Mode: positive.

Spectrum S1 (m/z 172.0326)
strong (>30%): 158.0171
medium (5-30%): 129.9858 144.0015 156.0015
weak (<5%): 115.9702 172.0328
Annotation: Reads as metal adduct ion. Confidence 0.56. Retention time: 3.3 min.

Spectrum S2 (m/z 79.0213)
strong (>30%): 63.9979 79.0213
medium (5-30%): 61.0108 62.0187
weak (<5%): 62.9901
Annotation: C2H6OS, seen as [M+H]+; assigned to Dimethyl sulfoxide, C[S+](C)[O-]. Confidence 0.90. Retention time: 3.4 min.
Structure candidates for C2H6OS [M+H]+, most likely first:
  Dimethyl sulfoxide, C[S+](C)[O-]: 0.90
  something else: 0.10
Annotated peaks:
  m/z 61.0108 C2H5S+ loss of H2O
  m/z 79.0213 C2H7OS+ precursor

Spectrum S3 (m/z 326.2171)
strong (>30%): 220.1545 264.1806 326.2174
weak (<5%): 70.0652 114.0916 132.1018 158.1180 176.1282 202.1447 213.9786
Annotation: Tentatively OCCOCCOCCN(CCOCCO)CCOCCO (C14H31NO7, [M+H]+). Confidence 0.68. Retention time: 3.4 min.
Structure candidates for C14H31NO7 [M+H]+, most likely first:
  OCCOCCOCCN(CCOCCO)CCOCCO: 0.68
  2-[bis[2-[2-(2-hydroxyethoxy)ethoxy]ethyl]amino]ethanol, OCCOCCOCCN(CCO)CCOCCOCCO: 0.09
  something else: 0.23
Annotated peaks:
  m/z 114.0916 C6H12NO+
  m/z 158.1180 C8H16NO2+
  m/z 220.1545 C10H22NO4+
  m/z 264.1806 C12H26NO5+ loss of C2H6O2
  m/z 326.2174 C14H32NO7+ precursor

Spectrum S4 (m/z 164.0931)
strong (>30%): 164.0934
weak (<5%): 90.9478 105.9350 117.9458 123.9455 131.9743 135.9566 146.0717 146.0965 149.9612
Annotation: Not annotated. Retention time: 3.4 min.

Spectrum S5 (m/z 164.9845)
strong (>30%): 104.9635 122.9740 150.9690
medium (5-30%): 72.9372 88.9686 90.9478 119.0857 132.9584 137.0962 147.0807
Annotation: Reads as iron adduct ion (FeC3H9O4+). Confidence 0.97. Retention time: 3.4 min.

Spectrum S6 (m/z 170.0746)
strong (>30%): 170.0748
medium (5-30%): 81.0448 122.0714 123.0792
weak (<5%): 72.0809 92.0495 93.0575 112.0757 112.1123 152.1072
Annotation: C7H12N3S+; most likely C7H11N3S as [M+H]+. No structure assigned. Likely class: Diazines. Confidence 0.75. Retention time: 3.4 min.
Structure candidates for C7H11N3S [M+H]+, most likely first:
  2-methyl-5-(methylsulfanylmethyl)pyrimidin-4-amine, CSCc1cnc(C)nc1N: 0.47
  something else: 0.53
Annotated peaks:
  m/z 72.0809 C4H10N+ loss of C3H2N2S
  m/z 81.0448 C4H5N2+ loss of C3H7NS
  m/z 92.0495 C6H6N+ loss of CH6N2S
  m/z 122.0714 C6H8N3+ loss of CH4S
  m/z 123.0792 C6H9N3+•
  m/z 170.0748 C7H12N3S+ precursor

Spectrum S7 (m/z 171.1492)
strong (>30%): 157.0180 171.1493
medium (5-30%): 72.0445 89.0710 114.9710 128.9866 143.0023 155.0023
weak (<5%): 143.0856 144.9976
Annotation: Ion formula probably C9H19N2O+. Much of the strong signal is not assigned to this ion. Retention time: 3.4 min.

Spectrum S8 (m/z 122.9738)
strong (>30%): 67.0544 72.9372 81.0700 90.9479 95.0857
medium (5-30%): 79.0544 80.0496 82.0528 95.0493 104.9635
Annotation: Mass differences fit H2O to 104.9635, CH4O to 90.9479. Retention time: 3.4 min.

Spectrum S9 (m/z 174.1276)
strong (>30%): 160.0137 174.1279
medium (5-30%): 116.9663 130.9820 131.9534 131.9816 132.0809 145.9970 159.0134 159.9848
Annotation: Ion formula probably C12H16N+. This ion alone may not settle the call. Much of the strong signal is not assigned to this ion. Retention time: 3.4 min.

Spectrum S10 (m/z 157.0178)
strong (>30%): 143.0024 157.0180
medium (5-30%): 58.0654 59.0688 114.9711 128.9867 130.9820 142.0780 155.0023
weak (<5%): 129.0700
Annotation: Mass differences fit C2H4 to 128.9867, C3H6 to 114.9711. Retention time: 3.4 min.

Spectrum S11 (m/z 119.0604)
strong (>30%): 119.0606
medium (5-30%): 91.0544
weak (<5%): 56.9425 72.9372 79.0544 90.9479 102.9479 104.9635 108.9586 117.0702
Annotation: C7H7N2+; most likely C7H6N2 as [M+H]+. No structure assigned. Retention time: 3.5 min.

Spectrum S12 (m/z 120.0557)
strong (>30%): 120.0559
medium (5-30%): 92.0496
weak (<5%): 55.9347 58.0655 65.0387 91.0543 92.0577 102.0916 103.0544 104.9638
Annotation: Ion formula C6H6N3+; adduct and structure open. Retention time: 3.5 min.

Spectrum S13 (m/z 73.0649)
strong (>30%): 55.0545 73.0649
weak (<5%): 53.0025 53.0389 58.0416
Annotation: C4H9O+; most likely C4H8O as [M+H]+. No structure assigned. Likely class: Organooxygen compounds. Confidence 0.95. Retention time: 3.5 min.
Structure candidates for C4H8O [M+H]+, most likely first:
  Butanone, CCC(C)=O: 0.47
  2-methylpropanal, CC(C)C=O: 0.11
  something else: 0.42
Annotated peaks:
  m/z 55.0545 C4H7+ loss of H2O
  m/z 73.0649 C4H9O+ precursor

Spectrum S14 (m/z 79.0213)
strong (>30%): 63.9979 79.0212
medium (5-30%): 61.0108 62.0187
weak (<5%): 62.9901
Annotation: C2H6OS, seen as [M+H]+; assigned to Dimethyl sulfoxide, C[S+](C)[O-]. Confidence 0.90. Retention time: 3.5 min.
Structure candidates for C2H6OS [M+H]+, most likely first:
  Dimethyl sulfoxide, C[S+](C)[O-]: 0.90
  something else: 0.10
Annotated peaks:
  m/z 61.0108 C2H5S+ loss of H2O
  m/z 79.0212 C2H7OS+ precursor

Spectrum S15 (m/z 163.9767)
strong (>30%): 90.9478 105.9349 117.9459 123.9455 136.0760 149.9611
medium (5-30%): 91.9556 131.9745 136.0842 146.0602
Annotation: Reads as inorganic or metal-containing ion. Confidence 0.80. Retention time: 3.6 min.

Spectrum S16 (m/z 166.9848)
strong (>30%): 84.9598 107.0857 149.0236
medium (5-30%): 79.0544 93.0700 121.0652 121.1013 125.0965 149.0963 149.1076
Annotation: Unknown. Retention time: 3.6 min.

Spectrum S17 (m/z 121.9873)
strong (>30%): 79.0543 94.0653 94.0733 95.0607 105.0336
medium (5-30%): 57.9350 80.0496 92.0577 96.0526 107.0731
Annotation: Unassigned. Retention time: 3.6 min.

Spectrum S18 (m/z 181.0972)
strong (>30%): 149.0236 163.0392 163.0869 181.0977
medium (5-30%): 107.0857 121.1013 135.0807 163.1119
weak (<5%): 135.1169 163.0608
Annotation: Ion formula probably C9H13N2O2+. Retention time: 3.6 min.

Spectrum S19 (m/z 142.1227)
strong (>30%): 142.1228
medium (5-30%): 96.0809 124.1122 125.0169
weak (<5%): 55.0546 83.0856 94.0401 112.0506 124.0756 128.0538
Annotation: Ion formula C8H16NO+; adduct and structure open. Confidence 0.99. Retention time: 3.7 min.
Structure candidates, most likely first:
  Pregabalin, CC(C)CC(CN)CC(=O)O as [M+H-H2O]+: 0.21
  1-azabicyclo[3.2.1]octan-5-ylmethanol, OCC12CCCN(CC1)C2 as [M+H]+: 0.05
  Laburnine, OCC1CCN2CCCC12 as [M+H]+: 0.04
  something else: 0.70
Annotated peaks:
  m/z 55.0546 C4H7+ loss of C4H9NO
  m/z 83.0856 C6H11+ loss of C2H5NO
  m/z 96.0809 C6H10N+ loss of C2H6O
  m/z 124.1122 C8H14N+ loss of H2O
  m/z 142.1228 C8H16NO+ precursor

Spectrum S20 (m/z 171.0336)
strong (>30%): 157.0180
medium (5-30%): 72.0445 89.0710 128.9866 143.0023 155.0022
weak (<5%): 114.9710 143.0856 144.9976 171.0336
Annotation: Reads as calcium adduct ion (CaC7H10NNa+). Confidence 0.72. Retention time: 3.7 min.

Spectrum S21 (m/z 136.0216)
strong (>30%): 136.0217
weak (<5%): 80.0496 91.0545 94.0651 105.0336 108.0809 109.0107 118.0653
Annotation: Ion formula probably C7H6NS+. Retention time: 3.7 min.

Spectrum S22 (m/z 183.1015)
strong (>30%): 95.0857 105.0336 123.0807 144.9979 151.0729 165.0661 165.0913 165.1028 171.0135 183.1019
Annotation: C10H15O3+; most likely C10H14O3 as [M+H]+. No structure assigned. Retention time: 3.7 min.

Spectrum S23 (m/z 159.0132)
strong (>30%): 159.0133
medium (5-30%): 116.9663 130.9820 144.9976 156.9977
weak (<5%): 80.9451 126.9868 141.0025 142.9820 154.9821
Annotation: Reads as inorganic or metal-containing ion. A better scan would help confirm this. Confidence 0.78. Retention time: 3.7 min.

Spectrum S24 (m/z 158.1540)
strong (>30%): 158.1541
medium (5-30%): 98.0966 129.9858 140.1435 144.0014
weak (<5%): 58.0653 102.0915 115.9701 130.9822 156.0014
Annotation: C9H20NO+; most likely C9H19NO as [M+H]+. No structure assigned. Retention time: 3.7 min.

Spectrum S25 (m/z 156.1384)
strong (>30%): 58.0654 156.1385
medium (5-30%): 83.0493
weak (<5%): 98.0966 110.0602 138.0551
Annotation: Tentatively Triacetonamine, CC1(C)CC(=O)CC(C)(C)N1 or a related isomer (C9H17NO, [M+H]+). Confidence 0.67. Retention time: 3.7 min.
Structure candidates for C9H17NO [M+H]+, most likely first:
  Triacetonamine, CC1(C)CC(=O)CC(C)(C)N1: 0.42
  something else: 0.58
Annotated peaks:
  m/z 58.0654 C3H8N+ loss of C6H10O
  m/z 83.0493 C5H7O+ loss of C4H11N
  m/z 98.0966 C6H12N+ loss of C3H6O
  m/z 156.1385 C9H18NO+ precursor

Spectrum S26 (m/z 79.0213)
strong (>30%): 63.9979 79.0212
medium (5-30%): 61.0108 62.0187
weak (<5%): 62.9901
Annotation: C2H6OS, seen as [M+H]+; assigned to Dimethyl sulfoxide, C[S+](C)[O-]. Confidence 0.90. Retention time: 3.7 min.
Structure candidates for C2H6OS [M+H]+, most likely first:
  Dimethyl sulfoxide, C[S+](C)[O-]: 0.90
  something else: 0.10
Annotated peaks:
  m/z 61.0108 C2H5S+ loss of H2O
  m/z 79.0212 C2H7OS+ precursor

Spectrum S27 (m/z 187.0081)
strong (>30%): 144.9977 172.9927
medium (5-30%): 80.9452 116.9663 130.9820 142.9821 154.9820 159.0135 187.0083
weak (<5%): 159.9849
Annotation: Mass differences fit CH4O to 154.9820, C2H2O to 144.9977. Retention time: 3.7 min.

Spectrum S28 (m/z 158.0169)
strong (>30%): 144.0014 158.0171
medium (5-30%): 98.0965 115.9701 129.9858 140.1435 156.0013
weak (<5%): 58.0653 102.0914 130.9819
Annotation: Reads as metal adduct ion. Confidence 0.65. Retention time: 3.8 min.

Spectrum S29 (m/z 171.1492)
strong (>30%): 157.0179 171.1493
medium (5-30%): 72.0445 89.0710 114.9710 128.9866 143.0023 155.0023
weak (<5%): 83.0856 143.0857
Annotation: Ion formula probably C9H19N2O+. Much of the strong signal is not assigned to this ion. Retention time: 3.8 min.

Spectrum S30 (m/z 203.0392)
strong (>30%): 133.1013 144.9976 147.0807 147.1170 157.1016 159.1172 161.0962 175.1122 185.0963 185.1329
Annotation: No annotation. Retention time: 3.8 min.

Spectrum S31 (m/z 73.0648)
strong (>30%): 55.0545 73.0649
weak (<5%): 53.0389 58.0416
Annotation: C4H9O+; most likely C4H8O as [M+H]+. No structure assigned. Confidence 0.95. Retention time: 3.8 min.
Structure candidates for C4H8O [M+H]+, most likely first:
  Butanone, CCC(C)=O: 0.47
  2-methylpropanal, CC(C)C=O: 0.11
  something else: 0.42
Annotated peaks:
  m/z 55.0545 C4H7+ loss of H2O
  m/z 73.0649 C4H9O+ precursor

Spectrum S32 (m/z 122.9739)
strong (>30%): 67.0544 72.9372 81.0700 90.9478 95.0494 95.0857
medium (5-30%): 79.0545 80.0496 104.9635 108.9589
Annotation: Mass differences fit H2O to 104.9635, CH4O to 90.9478. Retention time: 3.8 min.

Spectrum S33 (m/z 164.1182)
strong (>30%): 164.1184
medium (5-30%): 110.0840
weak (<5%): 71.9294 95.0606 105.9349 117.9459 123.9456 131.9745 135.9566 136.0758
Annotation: Ion formula probably C9H14N3+. Retention time: 3.8 min.

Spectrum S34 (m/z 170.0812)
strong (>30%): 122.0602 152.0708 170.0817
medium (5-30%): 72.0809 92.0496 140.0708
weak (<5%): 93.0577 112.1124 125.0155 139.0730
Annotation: Likely (3,4-dimethoxy-2-pyridinyl)methanol, COc1ccnc(CO)c1OC (C8H11NO3, [M+H]+). Likely class: Pyridines and derivatives. Confidence 0.71. Retention time: 3.8 min.
Structure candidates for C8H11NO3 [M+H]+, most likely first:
  (3,4-dimethoxy-2-pyridinyl)methanol, COc1ccnc(CO)c1OC: 0.71
  something else: 0.29
Annotated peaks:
  m/z 72.0809 C4H10N+ loss of C4H2O3
  m/z 92.0496 C6H6N+ loss of C2H6O3
  m/z 122.0602 C7H8NO+ loss of CH4O2
  m/z 140.0708 C7H10NO2+ loss of CH2O
  m/z 152.0708 C8H10NO2+ loss of H2O
  m/z 170.0817 C8H12NO3+ precursor

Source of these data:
MS platform: Q Exactive HF
Sample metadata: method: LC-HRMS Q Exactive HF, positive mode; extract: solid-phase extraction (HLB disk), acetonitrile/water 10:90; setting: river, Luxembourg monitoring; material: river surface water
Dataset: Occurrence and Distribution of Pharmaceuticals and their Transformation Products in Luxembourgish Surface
